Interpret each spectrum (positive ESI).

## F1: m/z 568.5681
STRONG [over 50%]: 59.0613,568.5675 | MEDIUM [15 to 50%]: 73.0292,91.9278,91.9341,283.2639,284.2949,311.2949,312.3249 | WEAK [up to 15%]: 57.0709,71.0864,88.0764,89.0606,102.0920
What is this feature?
The ion is C36H74NO3+. Elutes at 13.8 min.

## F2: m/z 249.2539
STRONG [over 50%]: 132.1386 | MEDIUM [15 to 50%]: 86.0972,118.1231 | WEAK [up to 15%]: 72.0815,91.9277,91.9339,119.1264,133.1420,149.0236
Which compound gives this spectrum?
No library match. No confident formula. Small ions: 132.1386 C7H18NO+, 118.1231 C6H16NO+. Elutes at 14.2 min.

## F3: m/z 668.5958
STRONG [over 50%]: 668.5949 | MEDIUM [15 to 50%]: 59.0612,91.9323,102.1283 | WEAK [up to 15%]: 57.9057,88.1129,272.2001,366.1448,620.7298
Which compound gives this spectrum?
The ion is C42H79NNaO3+. This ion alone may not settle the call. Elutes at 14.1 min.

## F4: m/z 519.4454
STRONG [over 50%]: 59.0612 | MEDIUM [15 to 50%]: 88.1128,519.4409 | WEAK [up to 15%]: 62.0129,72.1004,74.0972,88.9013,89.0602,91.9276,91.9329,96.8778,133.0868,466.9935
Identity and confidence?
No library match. No confident formula. Small ions: 88.1128 C5H14N+, 74.0972 C4H12N+, 59.0612 C2H7N2+. Elutes at 14.2 min.

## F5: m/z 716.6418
STRONG [over 50%]: 341.3044 [C21H41O3+],681.6020 [C42H81O6+ (loss of H2O + NH3)] | MEDIUM [15 to 50%]: 57.0708 [C4H9+],71.0864 [C5H11+],73.0292 [C3H5O2+],81.0706 [C6H9+],85.1018 [C6H13+],95.0862 [C7H11+],682.6088 | WEAK [up to 15%]: 59.0612,67.0550 [C5H7+],83.0860 [C6H11+],97.1019 [C7H13+],109.1019 [C8H13+]
What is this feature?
Tentatively CCCCCCCCCCCCCCCCCC(=O)OCC(O)COCC(CO)OC(=O)CCCCCCCCCCCCCCCCC or a related isomer (C42H82O7, [M+NH4]+). Likely class: Glycerolipids. Elutes at 14.3 min.
Chance of each structure for C42H82O7 [M+NH4]+: CCCCCCCCCCCCCCCCCC(=O)OCC(O)COCC(O)COC(=O)CCCCCCCCCCCCCCCCC, p=0.09; CCCCCCCCCCCCCCCCCC(=O)OCC(COCC(O)CO)OC(=O)CCCCCCCCCCCCCCCCC, p=0.07; CCCCCCCCCCCCCCCCCC(=O)OCC(O)COCC(CO)OC(=O)CCCCCCCCCCCCCCCCC, p=0.05; CCCCCCCCCCCCCCCCCC(=O)OC(CO)COCC(CO)OC(=O)CCCCCCCCCCCCCCCCC, p=0.03; something else, p=0.76

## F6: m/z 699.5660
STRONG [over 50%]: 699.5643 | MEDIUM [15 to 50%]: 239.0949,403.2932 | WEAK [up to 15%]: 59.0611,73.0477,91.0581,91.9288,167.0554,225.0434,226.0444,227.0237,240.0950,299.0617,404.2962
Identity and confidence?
Ion formula probably C41H76N2NaO5+. This scan alone may not settle the call. Elutes at 13.9 min.

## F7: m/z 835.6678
STRONG [over 50%]: 86.0970 [C5H12N+],146.9820,652.6006,835.6684 [C47H93N2NaO6P+ (precursor)] | MEDIUM [15 to 50%]: 59.0612 [C2H7N2+],184.0735,653.6038,776.5940 [C44H84NNaO6P+ (loss of C3H9N)] | WEAK [up to 15%]: 71.0737,88.1127 [C5H14N+],91.9289,236.1489,612.6104,777.5830
Best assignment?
Likely the lipid SM 42:2;O2 (C47H93N2O6P, [M+Na]+). Elutes at 14.0 min.

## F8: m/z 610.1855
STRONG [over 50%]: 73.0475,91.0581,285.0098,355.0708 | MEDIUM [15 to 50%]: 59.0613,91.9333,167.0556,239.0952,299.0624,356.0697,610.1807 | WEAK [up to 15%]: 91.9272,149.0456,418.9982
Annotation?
Reads as siloxane background ion. Elutes at 13.8 min.

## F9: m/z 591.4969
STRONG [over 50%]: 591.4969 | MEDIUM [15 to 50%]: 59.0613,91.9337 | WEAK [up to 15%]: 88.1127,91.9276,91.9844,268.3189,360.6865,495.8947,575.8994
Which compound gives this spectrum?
The ion is C35H68NaO5+. This ion alone may not settle the call. Elutes at 14.0 min.

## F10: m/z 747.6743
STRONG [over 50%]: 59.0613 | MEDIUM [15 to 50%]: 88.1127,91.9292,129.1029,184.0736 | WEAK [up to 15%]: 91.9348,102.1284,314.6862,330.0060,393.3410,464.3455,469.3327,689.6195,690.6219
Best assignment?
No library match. No confident formula. Small ions: 102.1284 C6H16N+, 88.1127 C5H14N+, 59.0613 C2H7N2+. Elutes at 14.1 min.

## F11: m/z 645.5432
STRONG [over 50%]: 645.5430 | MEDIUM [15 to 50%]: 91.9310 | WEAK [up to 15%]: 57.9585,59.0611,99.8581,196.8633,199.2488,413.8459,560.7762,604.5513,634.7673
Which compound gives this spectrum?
Ion formula probably C39H74NaO5+. This scan alone may not settle the call. Elutes at 14.4 min.

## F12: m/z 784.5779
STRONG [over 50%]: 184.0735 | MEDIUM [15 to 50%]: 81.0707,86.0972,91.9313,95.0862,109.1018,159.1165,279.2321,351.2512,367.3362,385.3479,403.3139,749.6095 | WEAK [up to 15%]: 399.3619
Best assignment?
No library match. No confident formula. Small ions: 109.1018 C8H13+, 95.0862 C7H11+, 86.0972 C5H12N+, 81.0707 C6H9+. Elutes at 14.4 min.

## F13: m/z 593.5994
STRONG [over 50%]: 310.3105 [C20H40NO+] | MEDIUM [15 to 50%]: 309.3272 [C20H41N2+],327.3376 [C20H43N2O+],593.5986 [C38H77N2O2+ (precursor)] | WEAK [up to 15%]: 57.0708,59.0612,88.1127,91.9331,311.3130,328.3409,395.2625,457.0918
Annotation?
Likely CCCCCCCCCCCCCCCCCC(=O)NCCNC(=O)CCCCCCCCCCCCCCCCC or a close isomer (C38H76N2O2, [M+H]+). Likely class: Fatty Acyls. Elutes at 14.3 min.
Chance of each structure for C38H76N2O2 [M+H]+: CCCCCCCCCCCCCCCCCC(=O)NCCNC(=O)CCCCCCCCCCCCCCCCC, p=0.75; something else, p=0.25

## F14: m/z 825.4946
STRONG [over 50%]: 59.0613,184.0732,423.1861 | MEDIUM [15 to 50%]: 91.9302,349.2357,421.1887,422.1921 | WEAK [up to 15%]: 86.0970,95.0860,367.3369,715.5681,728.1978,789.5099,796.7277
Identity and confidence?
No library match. No confident formula. Small ions: 95.0860 C7H11+, 86.0970 C5H12N+, 59.0613 C2H7N2+. Elutes at 14.3 min.

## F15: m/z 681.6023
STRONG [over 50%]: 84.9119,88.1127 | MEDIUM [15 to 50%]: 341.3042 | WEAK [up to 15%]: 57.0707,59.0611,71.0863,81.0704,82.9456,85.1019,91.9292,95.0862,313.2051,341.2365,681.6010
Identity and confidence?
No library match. No confident formula. Small ions: 95.0862 C7H11+, 88.1127 C5H14N+, 85.1019 C6H13+, 81.0704 C6H9+, 71.0863 C5H11+, 59.0611 C2H7N2+, 57.0707 C4H9+. Elutes at 14.4 min.

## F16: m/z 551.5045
STRONG [over 50%]: 57.0708 [C4H9+],551.5049 [C35H67O4+ (precursor)] | MEDIUM [15 to 50%]: 67.0551 [C5H7+],69.0707 [C5H9+],71.0863 [C5H11+],81.0707 [C6H9+],83.0862 [C6H11+],85.1021 [C6H13+],95.0862 [C7H11+],109.1018 [C8H13+] | WEAK [up to 15%]: 59.0612,91.9288,97.1019 [C7H13+],239.2374 [C16H31O+]
What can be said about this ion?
Ion formula probably C35H67O4+. Elutes at 13.9 min.

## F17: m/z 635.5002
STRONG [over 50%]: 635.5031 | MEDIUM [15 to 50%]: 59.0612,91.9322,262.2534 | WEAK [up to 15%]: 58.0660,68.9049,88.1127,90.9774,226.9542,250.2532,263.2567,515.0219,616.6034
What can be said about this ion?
Ion formula probably C37H72KO5+. This ion alone may not settle the call. Some main peaks are unassigned, so the spectrum may be mixed. Elutes at 14.4 min.

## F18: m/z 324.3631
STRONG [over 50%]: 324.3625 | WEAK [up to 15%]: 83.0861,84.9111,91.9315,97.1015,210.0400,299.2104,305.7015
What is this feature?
The ion is C22H46N+. This scan alone may not settle the call. Elutes at 13.8 min.

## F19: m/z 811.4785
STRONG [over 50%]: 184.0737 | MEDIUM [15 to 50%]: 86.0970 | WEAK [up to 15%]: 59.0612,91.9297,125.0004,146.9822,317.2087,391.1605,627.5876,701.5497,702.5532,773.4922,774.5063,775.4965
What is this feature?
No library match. No confident formula. Small ions: 86.0970 C5H12N+, 59.0612 C2H7N2+. Elutes at 14.3 min.

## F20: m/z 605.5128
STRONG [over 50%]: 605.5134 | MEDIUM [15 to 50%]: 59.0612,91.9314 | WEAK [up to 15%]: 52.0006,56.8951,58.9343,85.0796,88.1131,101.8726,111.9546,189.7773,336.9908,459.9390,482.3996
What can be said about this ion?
Ion formula probably C36H70NaO5+. This ion alone may not settle the call. Elutes at 14.1 min.

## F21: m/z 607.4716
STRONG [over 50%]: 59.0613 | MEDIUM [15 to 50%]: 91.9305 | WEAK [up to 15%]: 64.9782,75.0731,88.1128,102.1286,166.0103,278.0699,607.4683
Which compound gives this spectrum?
The ion is C35H68KO5+. This ion alone may not settle the call. Some main peaks are unassigned, so the spectrum may be mixed. Elutes at 13.9 min.

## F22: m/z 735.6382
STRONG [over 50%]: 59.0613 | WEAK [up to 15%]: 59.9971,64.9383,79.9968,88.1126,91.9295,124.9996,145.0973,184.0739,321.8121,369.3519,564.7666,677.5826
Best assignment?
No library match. No confident formula. Small ions: 145.0973 C6H13N2O2+, 88.1126 C5H14N+, 59.0613 C2H7N2+. Elutes at 14.0 min.

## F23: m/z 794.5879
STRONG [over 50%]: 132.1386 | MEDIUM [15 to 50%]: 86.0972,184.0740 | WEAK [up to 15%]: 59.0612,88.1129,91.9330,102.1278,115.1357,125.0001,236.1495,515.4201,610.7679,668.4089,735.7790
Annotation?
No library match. No confident formula. Small ions: 132.1386 C7H18NO+, 86.0972 C5H12N+, 59.0612 C2H7N2+. Elutes at 13.8 min.

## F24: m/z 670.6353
STRONG [over 50%]: 60.0453 [C2H6NO+],74.0972 [C4H12N+],282.2797 [C18H36NO+],552.6100 [C37H78NO+],553.6131,652.6227 [C41H82NO4+ (loss of H2O)] | MEDIUM [15 to 50%]: 58.0660 [C3H8N+],59.0611,73.0295 [C3H5O2+],74.0608 [C3H8NO+],88.1129 [C5H14N+],264.2690 [C18H34N+],296.3321 [C20H42N+],670.6287
Best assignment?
Ion C41H84NO5+, likely [M+H]+ of C41H83NO5; structure open. Elutes at 14.4 min.

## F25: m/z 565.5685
STRONG [over 50%]: 282.2791 [C18H36NO+],310.3107 [C20H40NO+] | MEDIUM [15 to 50%]: 281.2955 [C18H37N2+],309.3261 [C20H41N2+],565.5677 [C36H73N2O2+ (precursor)] | WEAK [up to 15%]: 59.0612 [C2H7N2+],88.1127,91.9317,153.1143,283.2832,299.3074 [C18H39N2O+],311.3169,327.3374 [C20H43N2O+],399.0716
Annotation?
Likely N-[2-(hexadecanoylamino)ethyl]octadecanamide, CCCCCCCCCCCCCCCCCC(=O)NCCNC(=O)CCCCCCCCCCCCCCC or a close isomer (C36H72N2O2, [M+H]+). Likely class: Fatty Acyls. Elutes at 13.7 min.
Chance of each structure for C36H72N2O2 [M+H]+: N-[2-(hexadecanoylamino)ethyl]octadecanamide, CCCCCCCCCCCCCCCCCC(=O)NCCNC(=O)CCCCCCCCCCCCCCC, p=0.73; something else, p=0.27

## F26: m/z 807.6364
STRONG [over 50%]: 59.0613 [C2H7N2+],184.0735 | MEDIUM [15 to 50%]: 86.0970 [C5H12N+],91.9299,146.9819 | WEAK [up to 15%]: 88.1127 [C5H14N+],102.1284 [C6H16N+],137.9471,180.9884,238.7519,342.7057,506.0012,639.8524,807.6330 [C45H89N2NaO6P+ (precursor)]
What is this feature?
Ion formula probably C45H89N2NaO6P+. Elutes at 13.8 min.

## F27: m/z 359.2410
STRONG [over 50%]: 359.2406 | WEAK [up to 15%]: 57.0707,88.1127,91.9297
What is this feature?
The ion is C17H36NaO6+. This ion alone may not settle the call. Elutes at 14.2 min.

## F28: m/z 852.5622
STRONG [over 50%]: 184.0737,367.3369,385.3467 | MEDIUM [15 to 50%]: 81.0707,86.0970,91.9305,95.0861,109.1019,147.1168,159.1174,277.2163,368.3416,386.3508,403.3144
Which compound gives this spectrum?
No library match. No confident formula. Small ions: 159.1174 C12H15+, 109.1019 C8H13+, 95.0861 C7H11+, 86.0970 C5H12N+, 81.0707 C6H9+. Elutes at 14.4 min.

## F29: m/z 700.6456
STRONG [over 50%]: 619.5266,682.6343 [C42H84NO5+ (loss of H2O)] | MEDIUM [15 to 50%]: 60.0454 [C2H6NO+],81.0707 [C6H9+],85.1018 [C6H13+],91.9334,95.0862 [C7H11+],102.1283 [C6H16N+],104.9929,109.1018 [C8H13+],264.2692 [C18H34N+],282.2787 [C18H36NO+],683.6311,700.6397
Annotation?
Ion formula probably C42H86NO6+. Elutes at 14.4 min.

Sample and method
Source: Homo sapiens
MS platform: Q-Exactive
Preparation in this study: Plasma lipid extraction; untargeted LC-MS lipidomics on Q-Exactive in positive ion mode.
Method: positive mode LC-MS, Q-Exactive
Clinical group: normal control
Material: plasma
Title: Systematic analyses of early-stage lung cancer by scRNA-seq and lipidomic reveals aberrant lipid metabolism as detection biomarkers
